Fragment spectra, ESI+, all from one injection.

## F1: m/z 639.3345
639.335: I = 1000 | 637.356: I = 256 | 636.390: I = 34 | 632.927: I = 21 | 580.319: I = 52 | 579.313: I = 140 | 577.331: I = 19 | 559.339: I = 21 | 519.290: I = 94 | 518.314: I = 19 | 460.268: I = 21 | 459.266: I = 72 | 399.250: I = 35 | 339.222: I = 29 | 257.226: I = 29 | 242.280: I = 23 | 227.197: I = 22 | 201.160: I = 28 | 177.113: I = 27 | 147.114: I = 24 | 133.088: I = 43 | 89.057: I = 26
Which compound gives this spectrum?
Best ion formula, uncertain: C31H52NaO12+. This scan alone may not settle the call. Elutes at 6.5 min.

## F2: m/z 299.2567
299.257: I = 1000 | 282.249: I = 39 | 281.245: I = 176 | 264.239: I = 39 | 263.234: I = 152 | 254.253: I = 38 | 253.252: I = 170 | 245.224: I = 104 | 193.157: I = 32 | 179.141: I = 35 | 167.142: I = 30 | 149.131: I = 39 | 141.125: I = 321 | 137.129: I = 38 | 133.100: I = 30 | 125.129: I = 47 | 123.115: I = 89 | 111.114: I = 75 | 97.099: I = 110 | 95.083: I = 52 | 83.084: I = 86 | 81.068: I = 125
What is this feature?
Composition C18H35O3+; not identified further. This scan alone may not settle the call. Elutes at 6.6 min.

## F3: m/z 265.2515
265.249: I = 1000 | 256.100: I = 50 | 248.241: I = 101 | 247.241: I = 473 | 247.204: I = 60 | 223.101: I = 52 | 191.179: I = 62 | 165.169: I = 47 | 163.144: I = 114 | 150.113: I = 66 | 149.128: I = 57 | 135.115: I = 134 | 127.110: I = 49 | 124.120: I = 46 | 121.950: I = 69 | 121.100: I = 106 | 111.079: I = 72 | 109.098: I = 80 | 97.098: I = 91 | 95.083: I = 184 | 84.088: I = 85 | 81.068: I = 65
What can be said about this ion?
Neutral losses: H2O to 247.241. Elutes at 6.5 min.

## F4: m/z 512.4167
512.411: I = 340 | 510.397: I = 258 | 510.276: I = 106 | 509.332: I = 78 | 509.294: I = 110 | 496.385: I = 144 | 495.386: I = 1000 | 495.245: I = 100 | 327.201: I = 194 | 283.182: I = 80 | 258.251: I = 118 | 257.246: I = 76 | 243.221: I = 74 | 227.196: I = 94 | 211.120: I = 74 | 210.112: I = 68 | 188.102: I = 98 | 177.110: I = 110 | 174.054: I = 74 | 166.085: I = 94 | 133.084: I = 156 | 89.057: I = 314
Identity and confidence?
Best ion formula, uncertain: C26H58NO8+. Elutes at 6.6 min.
Ranked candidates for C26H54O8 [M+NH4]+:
  Dodecylheptaglycol, CCCCCCCCCCCCOCCOCCOCCOCCOCCOCCOCCO 0.20
  none of these 0.80
Fragment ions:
  210.112 C11H16NO3+
  257.246 C16H33O2+
  327.201 C14H31O8+
  495.386 C26H55O8+ (NH3 lost)
  496.385 C25H54NO8+ (CH4 lost)
  512.411 precursor

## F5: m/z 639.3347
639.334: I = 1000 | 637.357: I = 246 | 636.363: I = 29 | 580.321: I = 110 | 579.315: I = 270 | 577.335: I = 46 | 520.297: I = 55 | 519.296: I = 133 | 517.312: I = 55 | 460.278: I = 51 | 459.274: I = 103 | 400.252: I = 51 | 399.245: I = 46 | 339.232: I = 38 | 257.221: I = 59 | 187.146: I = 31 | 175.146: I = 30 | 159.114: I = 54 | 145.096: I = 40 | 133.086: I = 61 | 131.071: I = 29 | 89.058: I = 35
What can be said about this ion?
Best ion formula, uncertain: C31H52NaO12+. This scan alone may not settle the call. Elutes at 6.5 min.
Fragment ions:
  339.232 C23H31O2+
  459.274 C25H40NaO6+
  519.296 C29H43O8+
  577.335 C30H50NaO9+ (CH2O3 lost)
  639.334 precursor

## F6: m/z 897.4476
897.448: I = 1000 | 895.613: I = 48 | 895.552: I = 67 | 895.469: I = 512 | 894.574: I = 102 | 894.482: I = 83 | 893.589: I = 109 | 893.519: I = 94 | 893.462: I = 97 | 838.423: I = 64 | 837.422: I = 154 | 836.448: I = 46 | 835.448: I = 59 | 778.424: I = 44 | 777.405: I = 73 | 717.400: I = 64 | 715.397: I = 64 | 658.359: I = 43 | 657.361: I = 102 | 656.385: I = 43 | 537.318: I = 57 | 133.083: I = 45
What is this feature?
Best ion formula, uncertain: C43H70NaO18+. This scan alone may not settle the call. Elutes at 6.5 min.

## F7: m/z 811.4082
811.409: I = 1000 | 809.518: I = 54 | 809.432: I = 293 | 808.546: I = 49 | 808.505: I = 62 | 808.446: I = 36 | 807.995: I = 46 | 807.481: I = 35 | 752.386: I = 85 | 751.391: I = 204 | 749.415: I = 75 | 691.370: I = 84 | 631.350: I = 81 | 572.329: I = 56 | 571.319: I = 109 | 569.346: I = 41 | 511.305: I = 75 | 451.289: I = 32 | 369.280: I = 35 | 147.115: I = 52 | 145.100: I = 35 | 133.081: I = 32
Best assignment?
Best ion formula, uncertain: C39H64NaO16+. This scan alone may not settle the call. Elutes at 6.5 min.

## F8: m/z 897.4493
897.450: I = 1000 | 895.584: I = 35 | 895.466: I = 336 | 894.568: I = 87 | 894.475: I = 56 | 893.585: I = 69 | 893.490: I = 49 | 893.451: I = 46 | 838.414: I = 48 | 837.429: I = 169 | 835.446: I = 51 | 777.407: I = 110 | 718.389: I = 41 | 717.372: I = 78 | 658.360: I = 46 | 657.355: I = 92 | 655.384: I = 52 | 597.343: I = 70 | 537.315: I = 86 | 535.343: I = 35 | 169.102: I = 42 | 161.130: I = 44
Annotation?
Best ion formula, uncertain: C43H70NaO18+. This scan alone may not settle the call. Elutes at 6.5 min.
Fragment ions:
  169.102 C13H13+
  535.343 C25H52NaO10+
  537.315 C31H46NaO6+
  657.355 C35H54NaO10+
  717.372 C35H57O15+
  718.389 C37H59NaO12+•
  777.407 C41H61O14+
  835.446 C42H68NaO15+ (CH2O3 lost)
  837.429 C43H65O16+ (H5NaO2 lost)
  897.450 precursor

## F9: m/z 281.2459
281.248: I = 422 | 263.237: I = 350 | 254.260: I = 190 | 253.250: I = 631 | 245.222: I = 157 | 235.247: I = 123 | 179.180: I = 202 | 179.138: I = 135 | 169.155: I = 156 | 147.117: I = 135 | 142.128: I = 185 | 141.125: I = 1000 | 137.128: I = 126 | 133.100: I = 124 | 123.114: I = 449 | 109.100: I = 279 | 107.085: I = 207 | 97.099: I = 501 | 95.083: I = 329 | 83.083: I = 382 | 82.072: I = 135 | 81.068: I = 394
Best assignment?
Composition C18H33O2+; not identified further. This scan alone may not settle the call. Much of the strong signal is not assigned to this ion. Elutes at 6.6 min.

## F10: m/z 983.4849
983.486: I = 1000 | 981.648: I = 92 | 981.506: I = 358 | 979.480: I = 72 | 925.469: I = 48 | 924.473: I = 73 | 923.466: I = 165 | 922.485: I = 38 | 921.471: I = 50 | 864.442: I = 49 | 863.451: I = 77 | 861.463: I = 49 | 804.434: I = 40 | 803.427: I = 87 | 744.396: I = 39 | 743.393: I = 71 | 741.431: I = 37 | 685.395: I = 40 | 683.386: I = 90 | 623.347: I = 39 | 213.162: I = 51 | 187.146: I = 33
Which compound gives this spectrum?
Best ion formula, uncertain: C47H76NaO20+. This scan alone may not settle the call. Elutes at 6.6 min.
Fragment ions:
  623.347 C26H55O16+
  683.386 C32H59O15+
  864.442 C43H69NaO16+•
  921.471 C44H73O20+ (C3H3Na lost)
  922.485 C46H75NaO17+•
  923.466 C47H71O18+ (H5NaO2 lost)
  983.486 precursor

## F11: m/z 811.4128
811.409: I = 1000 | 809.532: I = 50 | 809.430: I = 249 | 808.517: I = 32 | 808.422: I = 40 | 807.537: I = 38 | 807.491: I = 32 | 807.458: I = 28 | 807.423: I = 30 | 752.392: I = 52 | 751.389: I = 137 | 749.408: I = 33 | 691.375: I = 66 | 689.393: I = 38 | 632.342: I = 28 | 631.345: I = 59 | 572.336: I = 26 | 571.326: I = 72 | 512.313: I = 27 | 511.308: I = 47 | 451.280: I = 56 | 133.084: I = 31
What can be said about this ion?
Best ion formula, uncertain: C41H63O16+. This scan alone may not settle the call. Elutes at 6.5 min.

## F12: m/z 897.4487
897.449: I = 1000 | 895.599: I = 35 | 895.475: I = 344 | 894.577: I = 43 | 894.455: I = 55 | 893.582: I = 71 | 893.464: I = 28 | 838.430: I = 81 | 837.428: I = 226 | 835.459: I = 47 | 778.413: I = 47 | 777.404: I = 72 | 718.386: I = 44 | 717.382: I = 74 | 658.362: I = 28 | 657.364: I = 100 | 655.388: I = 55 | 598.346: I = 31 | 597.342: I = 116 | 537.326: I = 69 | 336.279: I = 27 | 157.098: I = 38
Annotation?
Best ion formula, uncertain: C43H70NaO18+. This ion alone may not settle the call. Elutes at 6.5 min.
Fragment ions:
  717.382 C37H58NaO12+
  718.386 C37H59NaO12+•
  897.449 precursor

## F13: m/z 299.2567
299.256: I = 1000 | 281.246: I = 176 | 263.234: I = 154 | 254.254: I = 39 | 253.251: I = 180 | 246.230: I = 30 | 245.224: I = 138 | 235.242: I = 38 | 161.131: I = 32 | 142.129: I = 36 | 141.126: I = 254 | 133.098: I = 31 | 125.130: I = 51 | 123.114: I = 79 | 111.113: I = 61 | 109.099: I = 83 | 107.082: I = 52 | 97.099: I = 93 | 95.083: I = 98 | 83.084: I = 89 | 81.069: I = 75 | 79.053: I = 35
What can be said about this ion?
Composition C18H35O3+; not identified further. This scan alone may not settle the call. Elutes at 6.6 min.

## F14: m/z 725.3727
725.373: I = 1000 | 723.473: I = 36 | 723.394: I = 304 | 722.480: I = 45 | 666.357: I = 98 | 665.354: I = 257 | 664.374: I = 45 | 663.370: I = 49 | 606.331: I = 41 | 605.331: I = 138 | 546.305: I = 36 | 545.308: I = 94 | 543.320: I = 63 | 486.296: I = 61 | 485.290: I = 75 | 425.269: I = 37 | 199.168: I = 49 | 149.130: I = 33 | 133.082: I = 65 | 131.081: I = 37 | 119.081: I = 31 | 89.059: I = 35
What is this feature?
Best ion formula, uncertain: C35H58NaO14+. This scan alone may not settle the call. Elutes at 6.6 min.
Fragment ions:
  89.059 C4H9O2+
  199.168 C12H23O2+
  486.296 C27H43NaO6+•
  545.308 C29H46NaO8+
  546.305 C27H46O11+•
  663.370 C34H56NaO11+ (CH2O3 lost)
  664.374 C34H57NaO11+•
  665.354 C35H53O12+ (H5NaO2 lost)
  725.373 precursor

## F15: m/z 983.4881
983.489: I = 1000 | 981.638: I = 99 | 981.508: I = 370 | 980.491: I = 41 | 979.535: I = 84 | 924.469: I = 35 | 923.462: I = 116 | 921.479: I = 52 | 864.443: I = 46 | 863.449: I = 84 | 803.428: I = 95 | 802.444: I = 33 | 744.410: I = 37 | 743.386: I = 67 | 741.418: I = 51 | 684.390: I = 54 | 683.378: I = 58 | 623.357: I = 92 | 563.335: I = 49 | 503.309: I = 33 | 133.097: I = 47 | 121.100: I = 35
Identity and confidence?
Neutral losses: C2H4O2 to 923.462. By mass alone: 121.100 C9H13+. Elutes at 6.6 min.

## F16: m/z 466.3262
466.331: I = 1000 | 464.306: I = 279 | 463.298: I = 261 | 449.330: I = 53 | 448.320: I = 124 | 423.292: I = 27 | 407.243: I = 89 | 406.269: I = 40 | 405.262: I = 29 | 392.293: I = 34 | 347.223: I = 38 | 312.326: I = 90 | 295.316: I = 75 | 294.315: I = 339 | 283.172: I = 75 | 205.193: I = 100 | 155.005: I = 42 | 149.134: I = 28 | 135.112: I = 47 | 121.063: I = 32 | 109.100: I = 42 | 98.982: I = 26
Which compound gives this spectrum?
Composition C23H49NO6P+; not identified further. This scan alone may not settle the call. Elutes at 6.5 min.

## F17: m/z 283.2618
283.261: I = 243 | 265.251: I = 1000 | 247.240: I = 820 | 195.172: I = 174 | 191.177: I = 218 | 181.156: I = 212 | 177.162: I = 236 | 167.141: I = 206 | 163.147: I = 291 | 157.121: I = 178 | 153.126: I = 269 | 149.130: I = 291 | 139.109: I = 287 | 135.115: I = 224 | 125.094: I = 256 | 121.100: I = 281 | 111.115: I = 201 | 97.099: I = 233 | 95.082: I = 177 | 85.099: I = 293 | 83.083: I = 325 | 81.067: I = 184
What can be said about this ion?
Composition C18H35O2+; not identified further. This scan alone may not settle the call. Much of the strong signal is not assigned to this ion. Elutes at 6.4 min.

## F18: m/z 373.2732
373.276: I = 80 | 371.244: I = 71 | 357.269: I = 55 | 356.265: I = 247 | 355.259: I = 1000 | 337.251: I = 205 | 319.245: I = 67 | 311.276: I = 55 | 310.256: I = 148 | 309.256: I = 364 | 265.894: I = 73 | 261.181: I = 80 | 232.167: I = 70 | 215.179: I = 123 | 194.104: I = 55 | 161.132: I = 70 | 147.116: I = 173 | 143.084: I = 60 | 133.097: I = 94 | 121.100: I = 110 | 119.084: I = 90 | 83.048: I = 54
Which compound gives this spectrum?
Composition C24H37O3+; not identified further. This scan alone may not settle the call. Elutes at 6.5 min.

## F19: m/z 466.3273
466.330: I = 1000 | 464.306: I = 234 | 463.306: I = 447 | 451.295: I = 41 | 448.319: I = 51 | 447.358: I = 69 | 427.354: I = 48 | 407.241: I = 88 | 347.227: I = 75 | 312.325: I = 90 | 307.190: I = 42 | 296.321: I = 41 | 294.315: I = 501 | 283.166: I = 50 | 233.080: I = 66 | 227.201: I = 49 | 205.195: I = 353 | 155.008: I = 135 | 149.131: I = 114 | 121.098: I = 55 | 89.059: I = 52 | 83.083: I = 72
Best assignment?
Composition C23H49NO6P+; not identified further. This scan alone may not settle the call. Elutes at 6.5 min.

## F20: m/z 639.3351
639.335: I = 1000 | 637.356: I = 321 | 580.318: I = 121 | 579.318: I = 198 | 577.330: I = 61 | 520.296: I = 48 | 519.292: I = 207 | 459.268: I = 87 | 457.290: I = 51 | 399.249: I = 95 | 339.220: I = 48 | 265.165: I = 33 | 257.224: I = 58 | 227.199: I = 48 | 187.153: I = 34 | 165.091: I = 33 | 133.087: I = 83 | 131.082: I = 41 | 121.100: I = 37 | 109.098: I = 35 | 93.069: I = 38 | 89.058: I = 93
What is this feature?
Best ion formula, uncertain: C31H52NaO12+. This scan alone may not settle the call. Elutes at 6.5 min.
Fragment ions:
  93.069 C7H9+
  165.091 C10H13O2+
  265.165 C12H25O6+
  399.249 C23H36NaO4+
  457.290 C26H42NaO5+
  459.268 C25H40NaO6+
  577.330 C30H50NaO9+ (CH2O3 lost)
  579.318 C31H47O10+ (H5NaO2 lost)
  580.318 C29H49NaO10+•
  639.335 precursor

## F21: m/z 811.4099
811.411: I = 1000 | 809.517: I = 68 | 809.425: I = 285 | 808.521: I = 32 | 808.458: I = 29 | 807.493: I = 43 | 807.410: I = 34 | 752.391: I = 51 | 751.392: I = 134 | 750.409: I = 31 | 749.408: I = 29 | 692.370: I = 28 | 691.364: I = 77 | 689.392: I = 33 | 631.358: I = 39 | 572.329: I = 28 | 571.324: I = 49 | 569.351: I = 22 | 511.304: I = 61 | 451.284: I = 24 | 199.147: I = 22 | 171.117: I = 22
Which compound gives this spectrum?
Best ion formula, uncertain: C39H64NaO16+. Elutes at 6.5 min.

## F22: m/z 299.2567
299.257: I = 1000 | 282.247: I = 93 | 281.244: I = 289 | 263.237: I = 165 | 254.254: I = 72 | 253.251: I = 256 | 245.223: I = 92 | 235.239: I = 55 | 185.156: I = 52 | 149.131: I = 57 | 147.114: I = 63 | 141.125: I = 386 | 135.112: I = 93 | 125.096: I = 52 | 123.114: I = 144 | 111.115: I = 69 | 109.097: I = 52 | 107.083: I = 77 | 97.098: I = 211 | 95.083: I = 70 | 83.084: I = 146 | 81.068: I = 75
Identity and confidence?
Composition C18H35O3+; not identified further. This scan alone may not settle the call. Elutes at 6.6 min.

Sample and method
Organism or sample type: Homo sapiens
MS platform: maXis
Study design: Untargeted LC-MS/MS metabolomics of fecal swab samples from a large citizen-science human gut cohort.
Clinical group: unhealthy (not otherwise specified)
Extract: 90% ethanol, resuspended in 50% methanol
Material: feces
Data set: AmericanGut3K dataset
Keywords: Fecal
MassIVE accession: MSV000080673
